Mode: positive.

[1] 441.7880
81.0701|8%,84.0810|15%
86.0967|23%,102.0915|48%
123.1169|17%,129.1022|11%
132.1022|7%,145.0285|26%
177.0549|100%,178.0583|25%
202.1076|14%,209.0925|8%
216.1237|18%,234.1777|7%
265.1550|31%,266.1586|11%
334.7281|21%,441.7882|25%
Fragments with one fitting formula: 132.1022 C6H14NO2+, 129.1022 C6H13N2O+, 123.1169 C9H15+, 102.0915 C5H12NO+, 86.0967 C5H12N+, 84.0810 C5H10N+, 81.0701 C6H9+. Retention 2.9 min.

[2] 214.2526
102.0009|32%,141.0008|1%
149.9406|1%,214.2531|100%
Best ion formula, uncertain: C14H32N+. Retention 4.3 min.

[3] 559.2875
81.0337|14% "C5H5O+",81.0701|5% "C6H9+"
83.0858|3%,95.0857|7% "C7H11+"
97.1013|3%,98.9843|100% "H4O4P+"
109.0285|21% "C6H5O2+",109.1013|3%
127.0391|11% "C6H7O3+",145.0497|4% "C6H9O4+"
155.0105|13% "C3H8O5P+",173.0212|36% "C3H10O6P+"
261.0371|15% "C6H14O9P+",299.2579|58% "C18H35O3+"
335.0736|5% "C9H20O11P+",369.2644|4%
387.2742|5% "C21H39O6+ loss of C3H9O6P",485.2508|3%
A weak lead: LPI 15:0, C24H47O12P, [M+H]+. Confidence 0.59. Retention 4.3 min.

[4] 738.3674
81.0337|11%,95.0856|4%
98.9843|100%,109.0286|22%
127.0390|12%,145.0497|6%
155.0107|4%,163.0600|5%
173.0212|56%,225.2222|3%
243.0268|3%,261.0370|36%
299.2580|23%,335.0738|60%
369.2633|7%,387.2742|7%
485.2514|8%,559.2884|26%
Formula candidates: C30H61NO17P+ 0.26. Fragments with one fitting formula: 127.0390 C6H7O3+, 109.0286 C6H5O2+, 81.0337 C5H5O+. Retention 4.3 min.

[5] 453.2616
81.0701|9% "C6H9+",83.0857|6% "C6H11+"
85.1014|6% "C6H13+",95.0857|14% "C7H11+"
97.1014|5% "C7H13+",98.9843|11% "H4O4P+"
109.1014|7% "C8H13+",111.1169|4% "C8H15+"
123.1170|4%,136.9999|3%
137.1326|2%,155.0106|41% "C3H8O5P+"
299.2581|100% "C18H35O3+ loss of C3H7O5P",435.2511|12% "C21H40O7P+ loss of H2O"
Best ion formula, uncertain: C21H42O8P+. Confidence 0.70. Retention 4.8 min.

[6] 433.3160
81.0338|68% "C5H5O+",81.0702|24% "C6H9+"
83.0858|21% "C6H11+",85.0286|12% "C4H5O2+"
85.1014|7% "C6H13+",95.0857|34% "C7H11+"
97.1014|24% "C7H13+",99.0441|12% "C5H7O2+"
109.0286|100% "C6H5O2+",109.1014|22% "C8H13+"
119.0857|16% "C9H11+",120.0891|10%
123.1169|15% "C9H15+",127.0392|11% "C6H7O3+"
137.1328|7% "C10H17+",387.1520|18%
405.1623|14%,415.3069|9% "C23H43O6+ loss of H2O"
Best ion formula, uncertain: C23H45O7+. Confidence 0.83. Retention 5.0 min.
Ranked candidates for C23H44O7 [M+H]+: CCCCCCCCCCCCCCCC(=O)OCC1OC(OC)C(O)C(O)C1O: 0.14; CCCCCCCCCCCCCC(=O)OCC1OC(OC(C)C)C(O)C(O)C1O: 0.07; CCCCCCCCCCCCCCCC(=O)OC1C(O)C(CO)OC(OC)C1O: 0.07; CCCCCCCCCCCCCCCC(=O)OC1C(CO)OC(OC)C(O)C1O: 0.05; other: 0.67

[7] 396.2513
81.0702|11% "C6H9+",83.0858|6% "C6H11+"
85.1013|4% "C6H13+",95.0856|18% "C7H11+"
97.1014|10% "C7H13+",98.9843|14% "H4O4P+"
109.1014|8% "C8H13+",111.1170|8% "C8H15+"
123.1170|6% "C9H15+",125.1325|3%
137.1327|5% "C10H17+",151.1486|2%
155.0106|100% "C3H8O5P+",207.2109|3%
225.2215|3%,379.2248|17% "C18H36O6P+ loss of NH3"
Best ion formula, uncertain: C18H39NO6P+. Confidence 0.81. Retention 5.3 min.

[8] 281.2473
81.0702|21% "C6H9+",83.0857|50% "C6H11+ loss of C12H22O2"
93.0698|12% "C7H9+ loss of C11H24O2",95.0856|34% "C7H11+ loss of C11H22O2"
97.1012|51% "C7H13+ loss of C11H20O2",107.0857|33% "C8H11+ loss of C10H22O2"
109.1014|30% "C8H13+ loss of C10H20O2",111.1170|12% "C8H15+ loss of C10H18O2"
119.0858|20% "C9H11+ loss of C9H22O2",121.1013|21% "C9H13+ loss of C9H20O2"
123.1169|25% "C9H15+ loss of C9H18O2",133.0648|100%
133.1013|22% "C10H13+ loss of C8H20O2",135.0806|61% "C9H11O+ loss of C9H22O"
149.1325|23% "C11H17+ loss of C7H16O2",161.1327|20%
245.2268|45% "C18H29+ loss of 2 H2O",263.2368|30% "C18H31O+ loss of H2O"
Ion formula C18H33O2+; adduct and structure open. Confidence 1.00. Retention 5.3 min.

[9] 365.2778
80.9482|3%,85.1012|2%
89.0599|89%,90.0632|17%
95.0856|4% "C7H11+",97.1013|3%
107.0704|2%,109.1011|8% "C8H13+"
111.1380|2%,123.1170|8% "C9H15+"
133.0862|5%,134.0896|3%
135.1174|3%,151.0967|100%
152.1000|46%,191.0250|2%
347.2969|3%,365.2763|41% "precursor"
Best ion formula, uncertain: C19H38N2NaO3+. Confidence 0.52. Retention 6.4 min.
Ranked candidates for C19H38N2O3 [M+Na]+: Lauramidopropyl betaine, CCCCCCCCCCCC(=O)NCCC[N+](C)(C)CC(=O)[O-]: 0.17; ethyl N-(hexadecanoylamino)carbamate, CCCCCCCCCCCCCCCC(=O)NNC(=O)OCC: 0.04; other: 0.79

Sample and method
Species: Homo sapiens
Instrument: Q Exactive
Method: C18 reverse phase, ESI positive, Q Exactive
Extract: methanol-water (1:1)
Clinical group: no disease reported
Material: tooth powder
Data set: phase2 1000 teeth
Keywords: Teeth, Stains
